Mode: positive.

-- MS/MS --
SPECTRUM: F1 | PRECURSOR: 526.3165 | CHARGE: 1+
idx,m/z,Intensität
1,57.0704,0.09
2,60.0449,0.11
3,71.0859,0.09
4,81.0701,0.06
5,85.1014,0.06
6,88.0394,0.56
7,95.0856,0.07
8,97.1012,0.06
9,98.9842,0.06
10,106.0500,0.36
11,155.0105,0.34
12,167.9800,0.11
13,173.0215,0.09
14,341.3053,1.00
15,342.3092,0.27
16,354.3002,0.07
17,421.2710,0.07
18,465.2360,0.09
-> A weak lead: LPS 18:0, C24H48NO9P, [M+H]+. Estimated probability 0.68. Retention 330 s.
Peak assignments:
- 421.2710 C21H42O6P+ (loss of C3H7NO3)
- 354.3002 C21H40NO3+ (loss of C3H9O6P)
- 341.3053 C21H41O3+ (loss of C3H8NO6P)
- 173.0215 C3H10O6P+
- 155.0105 C3H8O5P+
- 106.0500 C3H8NO3+
- 98.9842 H4O4P+
- 97.1012 C7H13+
- 95.0856 C7H11+
- 88.0394 C3H6NO2+
- 85.1014 C6H13+
- 81.0701 C6H9+
- 71.0859 C5H11+
- 60.0449 C2H6NO+
- 57.0704 C4H9+

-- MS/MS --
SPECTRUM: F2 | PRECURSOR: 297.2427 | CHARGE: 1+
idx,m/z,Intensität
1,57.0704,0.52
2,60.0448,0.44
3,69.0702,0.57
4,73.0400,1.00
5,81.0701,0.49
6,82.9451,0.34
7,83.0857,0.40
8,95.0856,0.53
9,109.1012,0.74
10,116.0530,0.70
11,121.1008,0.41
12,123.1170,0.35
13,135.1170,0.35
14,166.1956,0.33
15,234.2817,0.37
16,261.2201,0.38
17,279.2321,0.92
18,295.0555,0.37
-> Composition C18H33O3+; not identified further. Estimated probability 0.98. Retention 310 s.
Peak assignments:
- 279.2321 C18H31O2+ (loss of H2O)
- 135.1170 C10H15+ (loss of C8H18O3)
- 123.1170 C9H15+ (loss of C9H18O3)
- 121.1008 C9H13+ (loss of C9H20O3)
- 109.1012 C8H13+ (loss of C10H20O3)
- 95.0856 C7H11+
- 83.0857 C6H11+
- 81.0701 C6H9+
- 69.0702 C5H9+
- 57.0704 C4H9+

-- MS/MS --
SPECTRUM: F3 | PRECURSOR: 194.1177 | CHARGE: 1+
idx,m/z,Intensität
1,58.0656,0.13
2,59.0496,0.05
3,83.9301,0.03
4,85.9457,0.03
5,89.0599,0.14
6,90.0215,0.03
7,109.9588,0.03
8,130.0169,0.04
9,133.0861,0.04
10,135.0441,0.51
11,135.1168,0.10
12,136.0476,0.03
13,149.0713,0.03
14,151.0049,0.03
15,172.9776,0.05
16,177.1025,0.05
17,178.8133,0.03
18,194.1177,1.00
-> Composition C11H16NO2+; not identified further. This scan alone may not settle the call. Estimated probability 0.98. Retention 314 s.
Chance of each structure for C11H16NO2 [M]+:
- (4-carboxyphenyl)methyl-trimethylazanium, C[N+](C)(C)Cc1ccc(C(=O)O)cc1: 0.14
- none of these: 0.86
Peak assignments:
- 194.1177 C11H16NO2+ precursor
- 135.1168 C10H15+ (loss of CHNO2)
- 135.0441 C8H7O2+ (loss of C3H9N)
- 59.0496 C3H7O+ (loss of C8H9NO)
- 58.0656 C3H8N+ (loss of C8H8O2)

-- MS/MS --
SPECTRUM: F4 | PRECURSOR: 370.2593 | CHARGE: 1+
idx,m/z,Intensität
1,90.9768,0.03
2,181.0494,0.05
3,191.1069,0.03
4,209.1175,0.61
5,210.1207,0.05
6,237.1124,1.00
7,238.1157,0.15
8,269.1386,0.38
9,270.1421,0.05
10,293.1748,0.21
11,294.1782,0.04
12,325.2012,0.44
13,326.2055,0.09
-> Best ion formula, uncertain: C20H36NO5+. Estimated probability 0.60. Retention 301 s.
Peak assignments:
- 325.2012 C18H29O5+ (loss of C2H7N)
- 293.1748 C17H25O4+ (loss of C3H11NO)
- 269.1386 C14H21O5+ (loss of C6H15N)
- 209.1175 C12H17O3+ (loss of C8H19NO2)
- 181.0494 C9H9O4+ (loss of C11H27NO)

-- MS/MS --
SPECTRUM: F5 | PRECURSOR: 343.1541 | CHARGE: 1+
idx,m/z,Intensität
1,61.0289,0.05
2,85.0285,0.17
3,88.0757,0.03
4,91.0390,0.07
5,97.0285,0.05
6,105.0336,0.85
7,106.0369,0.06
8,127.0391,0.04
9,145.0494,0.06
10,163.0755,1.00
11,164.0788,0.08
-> Likely Di(propylene glycol) dibenzoate, CC(COCC(C)OC(=O)c1ccccc1)OC(=O)c1ccccc1 or a close isomer (C20H22O5, [M+H]+). Likely class: Benzene and substituted derivatives. Estimated probability 0.77. Retention 324 s.
Chance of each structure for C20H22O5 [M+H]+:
- Di(propylene glycol) dibenzoate, CC(COCC(C)OC(=O)c1ccccc1)OC(=O)c1ccccc1: 0.43
- 2-(2-benzoyloxypropoxy)propyl benzoate, CC(COC(=O)c1ccccc1)OCC(C)OC(=O)c1ccccc1: 0.18
- 2-(1-benzoyloxypropan-2-yloxy)propyl benzoate, CC(COC(=O)c1ccccc1)OC(C)COC(=O)c1ccccc1: 0.06
- 3-(3-benzoyloxypropoxy)propyl benzoate, O=C(OCCCOCCCOC(=O)c1ccccc1)c1ccccc1: 0.05
- none of these: 0.28
Peak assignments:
- 163.0755 C10H11O2+ (loss of C10H12O3)
- 145.0494 C6H9O4+ (loss of C14H14O)
- 105.0336 C7H5O+
- 97.0285 C5H5O2+
- 91.0390 C3H7O3+
- 85.0285 C4H5O2+
- 61.0289 C2H5O2+

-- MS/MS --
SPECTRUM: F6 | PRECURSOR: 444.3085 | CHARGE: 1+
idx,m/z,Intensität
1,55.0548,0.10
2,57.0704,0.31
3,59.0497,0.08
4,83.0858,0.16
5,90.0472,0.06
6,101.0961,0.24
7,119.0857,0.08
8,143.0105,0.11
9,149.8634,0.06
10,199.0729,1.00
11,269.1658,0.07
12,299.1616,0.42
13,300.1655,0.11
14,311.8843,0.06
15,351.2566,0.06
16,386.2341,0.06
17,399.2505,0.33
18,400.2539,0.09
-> C20H47NO7P+; most likely C20H43O7P as [M+NH4]+. No structure assigned. Estimated probability 0.86. Retention 323 s.
Peak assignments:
- 399.2505 C18H40O7P+ (loss of C2H7N)
- 299.1616 C12H28O6P+ (loss of C8H19NO)
- 199.0729 C6H16O5P+
- 143.0105 C2H8O5P+
- 119.0857 C9H11+
- 101.0961 C6H13O+
- 83.0858 C6H11+
- 59.0497 C3H7O+
- 57.0704 C4H9+
- 55.0548 C4H7+

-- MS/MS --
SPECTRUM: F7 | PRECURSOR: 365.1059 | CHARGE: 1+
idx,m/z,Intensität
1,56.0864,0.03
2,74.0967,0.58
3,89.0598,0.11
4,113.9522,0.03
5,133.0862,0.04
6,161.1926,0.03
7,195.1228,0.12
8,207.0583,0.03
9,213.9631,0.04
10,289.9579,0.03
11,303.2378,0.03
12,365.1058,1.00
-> Best ion formula, uncertain: C12H22NaO11+. This scan alone may not settle the call. Retention 328 s.

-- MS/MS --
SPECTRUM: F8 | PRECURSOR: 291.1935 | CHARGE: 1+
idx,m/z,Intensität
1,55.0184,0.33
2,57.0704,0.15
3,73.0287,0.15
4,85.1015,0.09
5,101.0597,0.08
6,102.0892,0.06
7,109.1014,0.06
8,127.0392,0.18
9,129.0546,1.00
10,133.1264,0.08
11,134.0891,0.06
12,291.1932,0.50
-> C16H28NaO3+; most likely C16H28O3 as [M+Na]+. No structure assigned. This ion alone may not settle the call. Estimated probability 0.86. Retention 304 s.
Peak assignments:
- 291.1932 C16H28NaO3+ precursor
- 129.0546 C6H9O3+ (loss of C10H19Na)
- 127.0392 C6H7O3+ (loss of C10H21Na)
- 109.1014 C8H13+ (loss of C8H15NaO3)
- 101.0597 C5H9O2+ (loss of C11H19NaO)
- 85.1015 C6H13+
- 73.0287 C3H5O2+
- 57.0704 C4H9+
- 55.0184 C3H3O+

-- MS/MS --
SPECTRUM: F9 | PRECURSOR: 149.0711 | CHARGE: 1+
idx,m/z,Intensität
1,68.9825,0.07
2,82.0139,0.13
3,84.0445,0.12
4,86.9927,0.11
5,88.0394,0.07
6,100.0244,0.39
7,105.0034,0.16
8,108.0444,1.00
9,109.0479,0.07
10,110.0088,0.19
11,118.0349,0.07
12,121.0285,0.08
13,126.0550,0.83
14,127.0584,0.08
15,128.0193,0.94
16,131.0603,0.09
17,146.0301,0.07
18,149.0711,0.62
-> Best ion formula, uncertain: C8H9N2O+. Much of the strong signal is not assigned to this ion. Retention 323 s.

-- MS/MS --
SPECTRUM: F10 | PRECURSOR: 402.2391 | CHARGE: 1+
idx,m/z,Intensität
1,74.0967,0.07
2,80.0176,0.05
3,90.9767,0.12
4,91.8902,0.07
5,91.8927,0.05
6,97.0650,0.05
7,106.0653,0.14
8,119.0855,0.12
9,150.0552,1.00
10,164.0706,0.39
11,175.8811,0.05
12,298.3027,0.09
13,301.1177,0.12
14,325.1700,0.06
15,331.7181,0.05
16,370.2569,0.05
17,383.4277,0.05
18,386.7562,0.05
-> Best ion formula, uncertain: C22H32N3O4+. This scan alone may not settle the call. Estimated probability 0.77. Retention 299 s.
Peak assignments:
- 301.1177 C16H17N2O4+ (loss of C6H15N)
- 164.0706 C9H10NO2+
- 150.0552 C8H8NO2+
- 119.0855 C9H11+
- 106.0653 C7H8N+
- 97.0650 C6H9O+
- 74.0967 C4H12N+

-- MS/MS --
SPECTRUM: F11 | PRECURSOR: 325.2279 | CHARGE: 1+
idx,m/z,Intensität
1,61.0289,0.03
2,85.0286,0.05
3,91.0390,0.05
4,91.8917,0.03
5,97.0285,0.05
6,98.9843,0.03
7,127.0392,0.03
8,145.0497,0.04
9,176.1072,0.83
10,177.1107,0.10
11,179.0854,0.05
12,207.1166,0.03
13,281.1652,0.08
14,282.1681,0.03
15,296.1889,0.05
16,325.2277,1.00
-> Composition C21H29N2O+; not identified further. This scan alone may not settle the call. Estimated probability 0.98. Retention 319 s.
Peak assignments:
- 325.2277 C21H29N2O+ precursor
- 281.1652 C18H21N2O+ (loss of C3H8)
- 179.0854 C14H11+ (loss of C7H18N2O)
- 176.1072 C11H14NO+ (loss of C10H15N)

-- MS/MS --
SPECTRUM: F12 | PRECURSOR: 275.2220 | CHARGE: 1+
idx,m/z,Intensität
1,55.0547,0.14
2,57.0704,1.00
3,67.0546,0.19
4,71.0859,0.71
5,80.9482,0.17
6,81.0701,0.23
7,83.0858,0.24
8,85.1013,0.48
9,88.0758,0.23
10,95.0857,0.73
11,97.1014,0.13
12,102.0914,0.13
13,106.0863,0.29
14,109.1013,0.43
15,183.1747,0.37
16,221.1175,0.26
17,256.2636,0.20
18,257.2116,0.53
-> Losses from the precursor: H2O to 257.2116. Small ions: 97.1014 C7H13+, 85.1013 C6H13+, 83.0858 C6H11+, 71.0859 C5H11+, 67.0546 C5H7+, 55.0547 C4H7+. Retention 308 s.

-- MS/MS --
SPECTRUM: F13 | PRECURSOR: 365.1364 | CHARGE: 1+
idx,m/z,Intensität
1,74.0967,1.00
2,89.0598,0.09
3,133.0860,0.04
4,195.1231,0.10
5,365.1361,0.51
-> Composition C20H22NaO5+; not identified further. This ion alone may not settle the call. Retention 324 s.

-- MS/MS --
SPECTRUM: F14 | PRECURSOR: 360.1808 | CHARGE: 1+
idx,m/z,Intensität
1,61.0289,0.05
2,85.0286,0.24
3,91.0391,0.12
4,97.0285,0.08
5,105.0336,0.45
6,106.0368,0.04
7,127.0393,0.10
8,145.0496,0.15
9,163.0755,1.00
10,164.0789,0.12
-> [M+NH4]+ of C20H22O5; a weak lead is Di(propylene glycol) dibenzoate, CC(COCC(C)OC(=O)c1ccccc1)OC(=O)c1ccccc1 or something close to it. Likely class: Benzene and substituted derivatives. Estimated probability 0.65. Retention 324 s.
Chance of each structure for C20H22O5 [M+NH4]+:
- Di(propylene glycol) dibenzoate, CC(COCC(C)OC(=O)c1ccccc1)OC(=O)c1ccccc1: 0.32
- 2-(2-benzoyloxypropoxy)propyl benzoate, CC(COC(=O)c1ccccc1)OCC(C)OC(=O)c1ccccc1: 0.17
- 2-(1-benzoyloxypropan-2-yloxy)propyl benzoate, CC(COC(=O)c1ccccc1)OC(C)COC(=O)c1ccccc1: 0.09
- 3-(3-benzoyloxypropoxy)propyl benzoate, O=C(OCCCOCCCOC(=O)c1ccccc1)c1ccccc1: 0.05
- none of these: 0.37
Peak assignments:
- 163.0755 C10H11O2+ (loss of C10H15NO3)
- 145.0496 C6H9O4+
- 127.0393 C6H7O3+
- 105.0336 C7H5O+
- 97.0285 C5H5O2+
- 91.0391 C3H7O3+
- 85.0286 C4H5O2+
- 61.0289 C2H5O2+

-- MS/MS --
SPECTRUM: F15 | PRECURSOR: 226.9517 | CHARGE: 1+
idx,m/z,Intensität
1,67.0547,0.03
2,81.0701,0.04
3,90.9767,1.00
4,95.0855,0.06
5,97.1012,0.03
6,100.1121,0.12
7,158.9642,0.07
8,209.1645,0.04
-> Reads as salt cluster ion (C3H3O6Na4+). Estimated probability 0.97. Retention 332 s.

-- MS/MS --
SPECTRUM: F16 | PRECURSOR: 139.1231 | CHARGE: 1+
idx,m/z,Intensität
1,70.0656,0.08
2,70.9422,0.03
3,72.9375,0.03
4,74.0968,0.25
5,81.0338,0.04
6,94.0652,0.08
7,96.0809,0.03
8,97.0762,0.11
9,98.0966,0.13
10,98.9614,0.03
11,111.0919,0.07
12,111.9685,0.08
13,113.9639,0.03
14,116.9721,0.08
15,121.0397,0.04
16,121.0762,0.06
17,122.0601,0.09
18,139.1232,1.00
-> Best ion formula, uncertain: C8H15N2+. Estimated probability 0.88. Retention 302 s.
Peak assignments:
- 139.1232 C8H15N2+ precursor
- 111.0919 C6H11N2+ (loss of C2H4)
- 98.0966 C6H12N+ (loss of C2H3N)
- 97.0762 C5H9N2+ (loss of C3H6)
- 96.0809 C6H10N+ (loss of C2H5N)
- 94.0652 C6H8N+ (loss of C2H7N)
- 74.0968 C4H12N+ (loss of C4H3N)
- 70.0656 C4H8N+ (loss of C4H7N)

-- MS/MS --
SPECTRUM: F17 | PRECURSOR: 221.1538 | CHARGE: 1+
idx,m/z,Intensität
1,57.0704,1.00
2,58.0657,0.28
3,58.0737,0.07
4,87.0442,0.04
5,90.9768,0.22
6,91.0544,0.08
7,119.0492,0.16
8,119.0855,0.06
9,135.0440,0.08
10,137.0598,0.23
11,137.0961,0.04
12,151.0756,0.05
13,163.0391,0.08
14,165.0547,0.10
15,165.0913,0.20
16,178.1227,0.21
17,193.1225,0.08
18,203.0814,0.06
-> Likely 2,6-Di-tert-butyl-1,4-benzoquinone, CC(C)(C)C1=CC(=O)C=C(C(C)(C)C)C1=O (C14H20O2, [M+H]+). Estimated probability 0.82. Retention 306 s.
Chance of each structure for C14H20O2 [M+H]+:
- 2,6-Di-tert-butyl-1,4-benzoquinone, CC(C)(C)C1=CC(=O)C=C(C(C)(C)C)C1=O: 0.82
- CC(C)(C)C1=CC(=O)C(C(C)(C)C)=CC1=O: 0.07
- none of these: 0.11
Peak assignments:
- 193.1225 C12H17O2+ (loss of C2H4)
- 165.0913 C10H13O2+ (*C1=CC(=O)C=C(C(C)(C)C)C1=O)
- 151.0756 C9H11O2+ (loss of C5H10)
- 137.0598 C8H9O2+ (loss of C6H12)
- 135.0440 C8H7O2+ (loss of C6H14)
- 119.0855 C9H11+ (loss of C5H10O2)
- 119.0492 C8H7O+ (loss of C6H14O)
- 91.0544 C7H7+ (loss of C7H14O2)
- 87.0442 C4H7O2+ (loss of C10H14)
- 57.0704 C4H9+ (*C(C)(C)C)

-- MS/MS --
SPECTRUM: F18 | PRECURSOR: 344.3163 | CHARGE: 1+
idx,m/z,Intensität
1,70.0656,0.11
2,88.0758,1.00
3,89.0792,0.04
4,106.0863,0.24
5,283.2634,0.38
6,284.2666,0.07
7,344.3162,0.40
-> [M+H]+ of C20H41NO3; a weak lead is N,N-bis(2-hydroxyethyl)hexadecanamide, CCCCCCCCCCCCCCCC(=O)N(CCO)CCO or something close to it. Likely class: Fatty Acyls. Estimated probability 0.66. Retention 307 s.
Chance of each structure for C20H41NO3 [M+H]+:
- N,N-bis(2-hydroxyethyl)hexadecanamide, CCCCCCCCCCCCCCCC(=O)N(CCO)CCO: 0.66
- 2-(2-hydroxyethylamino)ethyl hexadecanoate, CCCCCCCCCCCCCCCC(=O)OCCNCCO (in silico): 0.04
- none of these: 0.30
Peak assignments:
- 344.3162 C20H42NO3+ precursor
- 283.2634 C18H35O2+ (loss of C2H7NO)
- 106.0863 C4H12NO2+
- 88.0758 C4H10NO+
- 70.0656 C4H8N+

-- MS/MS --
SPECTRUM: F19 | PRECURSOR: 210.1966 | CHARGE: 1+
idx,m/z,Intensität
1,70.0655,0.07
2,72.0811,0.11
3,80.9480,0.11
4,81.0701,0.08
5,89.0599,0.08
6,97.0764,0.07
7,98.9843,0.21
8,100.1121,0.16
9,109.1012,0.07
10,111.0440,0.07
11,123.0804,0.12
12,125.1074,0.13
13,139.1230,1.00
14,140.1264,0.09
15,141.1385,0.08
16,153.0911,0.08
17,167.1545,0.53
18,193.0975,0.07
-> Best ion formula, uncertain: C12H24N3+. Estimated probability 0.89. Retention 310 s.
Peak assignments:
- 167.1545 C10H19N2+ (loss of C2H5N)
- 141.1385 C8H17N2+ (loss of C4H7N)
- 139.1230 C8H15N2+ (loss of C4H9N)
- 125.1074 C7H13N2+ (loss of C5H11N)
- 109.1012 C8H13+ (loss of C4H11N3)
- 100.1121 C6H14N+ (loss of C6H10N2)
- 97.0764 C5H9N2+ (loss of C7H15N)
- 81.0701 C6H9+ (loss of C6H15N3)
- 72.0811 C4H10N+ (loss of C8H14N2)
- 70.0655 C4H8N+ (loss of C8H16N2)

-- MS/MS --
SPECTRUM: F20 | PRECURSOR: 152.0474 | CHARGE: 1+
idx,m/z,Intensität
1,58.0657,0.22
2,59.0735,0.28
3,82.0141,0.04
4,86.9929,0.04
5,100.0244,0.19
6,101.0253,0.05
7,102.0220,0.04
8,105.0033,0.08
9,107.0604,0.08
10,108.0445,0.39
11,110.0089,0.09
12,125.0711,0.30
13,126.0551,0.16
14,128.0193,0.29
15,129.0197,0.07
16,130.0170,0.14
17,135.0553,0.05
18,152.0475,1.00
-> Best ion formula, uncertain: C6H11KNO+. This ion alone may not settle the call. Retention 317 s.

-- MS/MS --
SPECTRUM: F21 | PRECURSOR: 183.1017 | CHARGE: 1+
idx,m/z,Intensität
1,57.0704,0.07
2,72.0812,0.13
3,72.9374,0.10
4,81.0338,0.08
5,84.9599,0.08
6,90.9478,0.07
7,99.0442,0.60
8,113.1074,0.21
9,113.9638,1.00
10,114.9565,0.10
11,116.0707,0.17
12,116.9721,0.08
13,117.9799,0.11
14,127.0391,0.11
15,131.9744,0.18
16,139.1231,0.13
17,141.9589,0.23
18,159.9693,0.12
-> Reads as inorganic or metal-containing ion. This scan alone may not settle the call. Estimated probability 0.78. Retention 333 s.

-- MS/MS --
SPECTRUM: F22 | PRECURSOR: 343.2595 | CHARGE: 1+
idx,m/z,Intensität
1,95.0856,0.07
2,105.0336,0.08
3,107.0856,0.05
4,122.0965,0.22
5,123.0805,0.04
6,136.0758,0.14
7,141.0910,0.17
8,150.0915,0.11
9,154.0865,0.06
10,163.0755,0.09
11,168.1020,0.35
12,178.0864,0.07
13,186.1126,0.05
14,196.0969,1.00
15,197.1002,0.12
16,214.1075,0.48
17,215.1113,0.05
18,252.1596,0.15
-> C18H35N2O4+; most likely C18H31NO4 as [M+NH4]+. No structure assigned. Estimated probability 0.99. Retention 331 s.
Peak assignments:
- 214.1075 C10H16NO4+ (loss of C8H19N)
- 186.1126 C9H16NO3+ (loss of C9H19NO)
- 178.0864 C10H12NO2+ (loss of C8H23NO2)
- 168.1020 C9H14NO2+ (loss of C9H21NO2)
- 163.0755 C10H11O2+ (loss of C8H24N2O2)
- 154.0865 C8H12NO2+ (loss of C10H23NO2)
- 150.0915 C9H12NO+ (loss of C9H23NO3)
- 141.0910 C8H13O2+
- 136.0758 C8H10NO+
- 122.0965 C8H12N+
- 107.0856 C8H11+
- 105.0336 C7H5O+
- 95.0856 C7H11+

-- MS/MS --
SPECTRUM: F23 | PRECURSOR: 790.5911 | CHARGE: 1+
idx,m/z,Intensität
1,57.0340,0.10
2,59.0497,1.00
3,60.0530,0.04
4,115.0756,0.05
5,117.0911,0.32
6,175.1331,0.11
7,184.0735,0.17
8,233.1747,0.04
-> Likely CC(O)COC(C)COC(C)COC(C)COC(C)COC(C)COC(C)COC(C)COC(C)COC(C)COC(C)COC(C)COC(C)CO (C39H80O14, [M+NH4]+). Estimated probability 0.75. Retention 298 s.
Chance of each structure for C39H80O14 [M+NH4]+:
- CC(O)COC(C)COC(C)COC(C)COC(C)COC(C)COC(C)COC(C)COC(C)COC(C)COC(C)COC(C)COC(C)CO: 0.75
- none of these: 0.25
Peak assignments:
- 233.1747 C12H25O4+
- 184.0735 C9H12O4+•
- 175.1331 C9H19O3+
- 117.0911 C6H13O2+
- 115.0756 C6H11O2+
- 59.0497 C3H7O+
- 57.0340 C3H5O+

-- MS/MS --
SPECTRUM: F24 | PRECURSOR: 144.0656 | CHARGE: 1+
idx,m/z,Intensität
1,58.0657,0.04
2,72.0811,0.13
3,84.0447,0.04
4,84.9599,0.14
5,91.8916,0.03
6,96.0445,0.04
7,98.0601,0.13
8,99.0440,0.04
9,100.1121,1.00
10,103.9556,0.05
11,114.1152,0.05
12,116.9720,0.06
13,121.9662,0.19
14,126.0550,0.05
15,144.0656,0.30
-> Composition C6H10NO3+; not identified further. This ion alone may not settle the call. Much of the strong signal is not assigned to this ion. Retention 325 s.

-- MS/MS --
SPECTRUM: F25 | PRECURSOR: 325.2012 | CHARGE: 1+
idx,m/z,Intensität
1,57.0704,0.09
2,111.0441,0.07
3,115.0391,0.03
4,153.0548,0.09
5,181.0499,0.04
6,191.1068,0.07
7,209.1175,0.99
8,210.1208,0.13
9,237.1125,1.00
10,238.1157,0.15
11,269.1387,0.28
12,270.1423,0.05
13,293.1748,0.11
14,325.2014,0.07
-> C18H29O5+; most likely C18H28O5 as [M+H]+. No structure assigned. Estimated probability 0.83. Retention 301 s.
Peak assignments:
- 325.2014 C18H29O5+ precursor
- 293.1748 C17H25O4+ (loss of CH4O)
- 269.1387 C14H21O5+ (loss of C4H8)
- 237.1125 C13H17O4+ (loss of C5H12O)
- 209.1175 C12H17O3+ (loss of C6H12O2)
- 191.1068 C12H15O2+ (loss of C6H14O3)
- 181.0499 C9H9O4+ (loss of C9H20O)
- 153.0548 C8H9O3+ (loss of C10H20O2)
- 111.0441 C6H7O2+
- 57.0704 C4H9+

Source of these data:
Sample origin: Homo sapiens
Mass spectrometer: Q Exactive
Material: human milk
Accession: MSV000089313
